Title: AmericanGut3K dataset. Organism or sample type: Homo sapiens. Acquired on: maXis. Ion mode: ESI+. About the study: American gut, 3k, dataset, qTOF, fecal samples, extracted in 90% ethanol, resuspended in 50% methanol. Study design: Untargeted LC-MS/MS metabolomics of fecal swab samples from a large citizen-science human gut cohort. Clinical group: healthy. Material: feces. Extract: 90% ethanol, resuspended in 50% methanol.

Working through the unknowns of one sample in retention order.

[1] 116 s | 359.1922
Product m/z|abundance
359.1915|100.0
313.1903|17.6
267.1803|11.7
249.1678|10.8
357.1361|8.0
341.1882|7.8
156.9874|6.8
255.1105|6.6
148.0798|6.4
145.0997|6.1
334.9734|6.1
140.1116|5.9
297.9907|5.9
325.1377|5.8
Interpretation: No confident formula. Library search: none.

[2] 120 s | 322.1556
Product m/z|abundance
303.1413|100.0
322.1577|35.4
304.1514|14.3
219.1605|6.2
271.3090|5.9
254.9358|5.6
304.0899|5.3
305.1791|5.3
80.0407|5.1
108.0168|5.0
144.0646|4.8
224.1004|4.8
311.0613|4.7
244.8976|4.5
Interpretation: Best ion formula, uncertain: C19H20N3O2+. This scan alone may not settle the call.

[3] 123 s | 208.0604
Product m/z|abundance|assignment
162.0548|100.0|C9H8NO2+ loss of CH2O2
190.0548|32.8|
163.0565|14.0|
208.0596|13.1|C10H10NO4+ (precursor)
155.0015|7.8|
153.8463|6.2|
191.0075|5.5|
138.9681|5.3|
137.0735|5.2|
144.0458|4.8|
139.9628|4.5|
148.0335|4.5|
155.0813|4.3|
180.0835|4.2|
Interpretation: C10H10NO4+; most likely C10H9NO4 as [M+H]+. No structure assigned. This scan alone may not settle the call.

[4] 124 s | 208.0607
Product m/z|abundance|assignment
162.0553|100.0|C9H8NO2+ loss of CH2O2
190.0509|28.1|C10H8NO3+ loss of H2O
208.0583|16.0|
163.0584|12.2|
116.0514|8.2|
144.0464|6.2|
86.0992|3.8|
149.1092|3.2|
130.0900|3.0|
118.0891|2.6|
122.9715|2.5|
124.0546|2.4|
195.0991|2.4|
133.0858|2.3|
Interpretation: C10H10NO4+; most likely C10H9NO4 as [M+H]+. No structure assigned. This scan alone may not settle the call.

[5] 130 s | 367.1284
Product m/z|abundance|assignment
321.1233|100.0|C19H17N2O3+ loss of CH2O2
189.0419|18.1|C10H7NO3+•
277.0937|16.9|
322.1224|15.1|
207.0531|11.7|C10H9NO4+•
233.0694|9.0|
321.0870|8.3|C18H13N2O4+ loss of C2H6O
367.1245|6.3|
251.0810|5.4|
323.1278|5.1|
163.0290|4.6|
365.1713|4.4|
251.0162|4.2|
274.1020|4.0|
Interpretation: C20H19N2O5+; most likely C20H18N2O5 as [M+H]+. No structure assigned. This scan alone may not settle the call.

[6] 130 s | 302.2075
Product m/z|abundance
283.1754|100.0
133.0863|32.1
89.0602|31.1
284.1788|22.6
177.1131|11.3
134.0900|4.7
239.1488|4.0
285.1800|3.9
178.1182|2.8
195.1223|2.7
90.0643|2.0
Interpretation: Likely magnesium adduct ion: MgC16H31O2Na+.

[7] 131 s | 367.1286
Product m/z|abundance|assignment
321.1231|100.0|C19H17N2O3+ loss of CH2O2
277.0957|28.7|C14H15NO5+•
189.0446|12.1|
233.0709|11.6|C15H9N2O+
322.1266|10.0|
251.0825|5.8|C15H11N2O2+
259.0855|5.7|
365.1718|5.5|
367.1285|4.3|C20H19N2O5+ (precursor)
341.2346|3.9|
136.0758|3.8|
288.7064|3.3|
145.0172|3.3|
210.1126|3.3|
Interpretation: C20H19N2O5+; most likely C20H18N2O5 as [M+H]+. No structure assigned. This scan alone may not settle the call.

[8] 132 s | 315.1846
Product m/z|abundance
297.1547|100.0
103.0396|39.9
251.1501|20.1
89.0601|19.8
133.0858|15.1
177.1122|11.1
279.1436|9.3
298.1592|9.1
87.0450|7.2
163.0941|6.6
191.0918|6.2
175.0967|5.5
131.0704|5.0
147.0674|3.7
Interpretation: Likely magnesium adduct ion: MgC15H31O3S+.

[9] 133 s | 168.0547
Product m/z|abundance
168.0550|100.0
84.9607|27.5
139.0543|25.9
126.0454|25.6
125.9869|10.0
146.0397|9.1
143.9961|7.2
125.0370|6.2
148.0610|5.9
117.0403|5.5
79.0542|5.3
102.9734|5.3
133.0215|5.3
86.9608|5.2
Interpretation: Precursor loses C2H2O to 126.0454. No confident formula. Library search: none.

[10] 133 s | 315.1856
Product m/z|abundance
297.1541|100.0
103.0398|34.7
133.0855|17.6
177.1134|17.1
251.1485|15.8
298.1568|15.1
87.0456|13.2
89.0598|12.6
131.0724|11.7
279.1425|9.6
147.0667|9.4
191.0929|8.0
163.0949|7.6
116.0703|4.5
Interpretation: Likely magnesium adduct ion: MgC15H31O3S+.

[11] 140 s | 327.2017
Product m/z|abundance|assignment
327.2018|100.0|C14H31O8+ (precursor)
89.0602|86.2|C4H9O2+
133.0860|83.0|C6H13O3+
177.1115|33.0|
134.0904|10.5|
239.1456|8.3|
283.1726|6.5|
221.1389|5.3|C10H21O5+
195.1232|4.1|C8H19O5+
87.0443|3.7|C4H7O2+
90.0631|3.4|
309.1870|3.4|
178.1174|3.0|
325.1664|2.3|
Interpretation: [M+H]+ of C14H30O8; best candidate, uncertain: heptaethylene glycol, OCCOCCOCCOCCOCCOCCOCCO. This scan alone may not settle the call.
Ranked candidates for C14H30O8 [M+H]+: 57% heptaethylene glycol, OCCOCCOCCOCCOCCOCCOCCO | 3% CCOC(O)COCCOCCOCCOCCOCCO | 40% not listed

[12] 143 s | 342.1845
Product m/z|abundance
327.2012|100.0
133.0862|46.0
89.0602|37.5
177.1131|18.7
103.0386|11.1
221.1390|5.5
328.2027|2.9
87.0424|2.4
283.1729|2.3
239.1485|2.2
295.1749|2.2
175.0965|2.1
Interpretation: Likely magnesium adduct ion: MgC18H28N3S+.

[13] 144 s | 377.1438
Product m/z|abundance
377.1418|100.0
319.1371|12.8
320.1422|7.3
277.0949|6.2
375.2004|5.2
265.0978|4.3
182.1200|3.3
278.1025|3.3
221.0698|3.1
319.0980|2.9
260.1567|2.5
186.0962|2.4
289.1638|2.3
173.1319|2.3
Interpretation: Best ion formula, uncertain: C14H26NaO10+. This scan alone may not settle the call.

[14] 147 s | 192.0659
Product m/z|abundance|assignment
146.0608|100.0|C9H8NO+ loss of CH2O2
174.0545|19.8|C10H8NO2+ loss of H2O
192.0643|17.0|C10H10NO3+ (precursor)
147.0625|6.2|
146.0262|5.8|
128.0472|4.4|
173.0706|3.8|
128.0092|2.3|
130.0975|2.3|
135.0430|2.3|
136.0421|2.2|
180.9700|2.2|
167.9884|2.0|
Interpretation: [M+H]+ of C10H9NO3; best candidate, uncertain: (2-oxo-2,3-dihydro-1H-indol-3-yl)acetic acid, O=C(O)CC1C(O)=Nc2ccccc21. This scan alone may not settle the call.
Ranked candidates for C10H9NO3 [M+H]+: 57% (2-oxo-2,3-dihydro-1H-indol-3-yl)acetic acid, O=C(O)CC1C(O)=Nc2ccccc21 | 4% 5-hydroxyindole-3-acetic acid, O=C(O)Cc1c[nH]c2ccc(O)cc12 | 39% not listed

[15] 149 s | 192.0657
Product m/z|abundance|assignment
146.0612|100.0|C9H8NO+ loss of CH2O2
192.0641|11.3|C10H10NO3+ (precursor)
147.0793|10.2|
92.0539|9.7|
148.0328|8.9|
169.1209|8.9|
167.9762|8.6|
132.9240|8.4|
123.9570|7.6|
174.0605|6.7|
178.9920|6.7|
175.0526|6.5|
139.9842|6.2|
119.0038|5.7|
Interpretation: C10H10NO3+; most likely C10H9NO3 as [M+H]+. No structure assigned.
Ranked candidates for C10H9NO3 [M+H]+: 23% (2-oxo-2,3-dihydro-1H-indol-3-yl)acetic acid, O=C(O)CC1C(O)=Nc2ccccc21 | 4% (6-hydroxyquinolin-4-yl)methanediol, Oc1ccc2nccc(C(O)O)c2c1 | 73% not listed

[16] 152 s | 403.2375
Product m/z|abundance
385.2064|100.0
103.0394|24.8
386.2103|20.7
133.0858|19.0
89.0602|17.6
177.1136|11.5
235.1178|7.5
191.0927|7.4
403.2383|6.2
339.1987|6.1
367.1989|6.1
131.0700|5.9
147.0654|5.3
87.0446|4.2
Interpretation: Likely magnesium adduct ion: MgC14H36N4O6Na+.

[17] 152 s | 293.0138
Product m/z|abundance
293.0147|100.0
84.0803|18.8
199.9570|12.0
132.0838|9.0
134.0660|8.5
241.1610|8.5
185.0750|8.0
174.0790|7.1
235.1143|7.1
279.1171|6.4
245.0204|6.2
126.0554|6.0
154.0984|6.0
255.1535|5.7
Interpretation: Composition C9H10N4NaO2S2+; not identified further. This ion alone may not settle the call.

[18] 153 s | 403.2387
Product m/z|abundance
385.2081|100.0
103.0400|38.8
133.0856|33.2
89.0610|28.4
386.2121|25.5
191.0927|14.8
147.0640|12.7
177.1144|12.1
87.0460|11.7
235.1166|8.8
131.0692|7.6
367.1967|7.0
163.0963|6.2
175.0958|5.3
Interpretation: Likely magnesium adduct ion: MgC14H36N4O6Na+.

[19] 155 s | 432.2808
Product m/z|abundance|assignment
415.2545|100.0|C18H39O10+ loss of NH3
432.2802|36.9|C18H42NO10+ (precursor)
133.0865|29.2|C6H13O3+ from *CCOCCOCCO
89.0602|29.1|C4H9O2+ from *CCOCCO
416.2574|18.5|
177.1126|15.7|C8H17O4+ from *CCOCCOCCOCCO
221.1400|4.2|
371.2278|4.0|C16H35O9+ from *OCCOCCOCCOCCOCCOCCOCCOCCO
417.2587|3.5|
327.1992|3.5|
265.1656|3.3|
283.1749|2.0|
Interpretation: Likely Nonaethylene glycol, OCCOCCOCCOCCOCCOCCOCCOCCOCCO (C18H38O10, [M+NH4]+). Class: Organooxygen compounds.
Ranked candidates for C18H38O10 [M+NH4]+: 87% Nonaethylene glycol, OCCOCCOCCOCCOCCOCCOCCOCCOCCO | 13% not listed

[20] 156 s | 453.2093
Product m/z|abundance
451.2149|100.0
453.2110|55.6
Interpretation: Composition C18H38KO10+; not identified further. This ion alone may not settle the call. Some main peaks are unassigned, so the spectrum may be mixed.

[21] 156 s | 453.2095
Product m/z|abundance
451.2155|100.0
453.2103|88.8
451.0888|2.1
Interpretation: Composition C18H38KO10+; not identified further. This ion alone may not settle the call.

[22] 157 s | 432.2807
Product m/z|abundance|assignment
415.2545|100.0|C18H39O10+ loss of NH3
432.2803|37.3|C18H42NO10+ (precursor)
133.0862|28.5|C6H13O3+ from *CCOCCOCCO
89.0602|24.0|C4H9O2+ from *CCOCCO
416.2578|17.7|
177.1122|15.2|C8H17O4+ from *CCOCCOCCOCCO
221.1384|5.1|C10H21O5+ from *CCOCCOCCOCCOCCO
417.2598|3.4|
371.2289|2.9|
327.2025|2.8|
265.1650|2.6|
Interpretation: Likely Nonaethylene glycol, OCCOCCOCCOCCOCCOCCOCCOCCOCCO (C18H38O10, [M+NH4]+).
Ranked candidates for C18H38O10 [M+NH4]+: 87% Nonaethylene glycol, OCCOCCOCCOCCOCCOCCOCCOCCOCCO | 13% not listed

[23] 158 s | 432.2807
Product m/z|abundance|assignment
415.2537|100.0|C18H39O10+ loss of NH3
432.2800|38.5|C18H42NO10+ (precursor)
133.0861|30.2|C6H13O3+ from *CCOCCOCCO
89.0602|24.4|C4H9O2+ from *CCOCCO
416.2578|18.7|
177.1128|16.9|C8H17O4+ from *CCOCCOCCOCCO
221.1378|5.5|
371.2270|3.0|
417.2596|2.8|
265.1648|2.8|
327.2020|2.5|
Interpretation: Likely Nonaethylene glycol, OCCOCCOCCOCCOCCOCCOCCOCCOCCO (C18H38O10, [M+NH4]+).
Ranked candidates for C18H38O10 [M+NH4]+: 87% Nonaethylene glycol, OCCOCCOCCOCCOCCOCCOCCOCCOCCO | 13% not listed

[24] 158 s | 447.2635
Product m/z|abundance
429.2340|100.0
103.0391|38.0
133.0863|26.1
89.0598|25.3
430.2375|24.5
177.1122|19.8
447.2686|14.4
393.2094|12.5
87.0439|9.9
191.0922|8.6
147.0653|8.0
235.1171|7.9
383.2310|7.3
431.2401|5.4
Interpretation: Fragments with one fitting formula: 133.0863 C6H13O3+, 103.0391 C4H7O3+, 89.0598 C4H9O2+, 87.0439 C4H7O2+. No confident formula. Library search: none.

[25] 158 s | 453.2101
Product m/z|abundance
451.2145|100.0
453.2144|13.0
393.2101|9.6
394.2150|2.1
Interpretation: Composition C18H38KO10+; not identified further. This ion alone may not settle the call. Some main peaks are unassigned, so the spectrum may be mixed.

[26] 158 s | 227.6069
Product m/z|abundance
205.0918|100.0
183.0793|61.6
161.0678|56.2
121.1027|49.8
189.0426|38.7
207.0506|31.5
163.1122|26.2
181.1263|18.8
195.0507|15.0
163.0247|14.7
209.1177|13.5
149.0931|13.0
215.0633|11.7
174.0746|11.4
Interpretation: No confident formula. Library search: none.

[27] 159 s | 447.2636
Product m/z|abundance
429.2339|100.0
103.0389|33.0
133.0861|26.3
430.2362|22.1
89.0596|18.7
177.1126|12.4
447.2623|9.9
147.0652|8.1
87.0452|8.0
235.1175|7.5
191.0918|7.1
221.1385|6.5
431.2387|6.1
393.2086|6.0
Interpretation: Fragments with one fitting formula: 133.0861 C6H13O3+, 103.0389 C4H7O3+, 89.0596 C4H9O2+. No confident formula. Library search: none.

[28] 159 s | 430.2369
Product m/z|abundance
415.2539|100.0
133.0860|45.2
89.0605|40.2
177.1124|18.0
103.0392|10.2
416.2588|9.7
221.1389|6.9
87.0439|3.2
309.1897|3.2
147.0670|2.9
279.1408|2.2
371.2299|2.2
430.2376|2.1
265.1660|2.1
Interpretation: Fragments with one fitting formula: 133.0860 C6H13O3+, 103.0392 C4H7O3+, 89.0605 C4H9O2+. No confident formula. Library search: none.

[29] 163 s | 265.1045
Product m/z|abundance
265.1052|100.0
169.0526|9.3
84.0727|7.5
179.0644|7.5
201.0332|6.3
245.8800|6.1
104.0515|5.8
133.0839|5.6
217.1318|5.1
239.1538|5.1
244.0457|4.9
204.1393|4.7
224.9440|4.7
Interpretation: Best ion formula, uncertain: C12H18NaO5+. This ion alone may not settle the call.
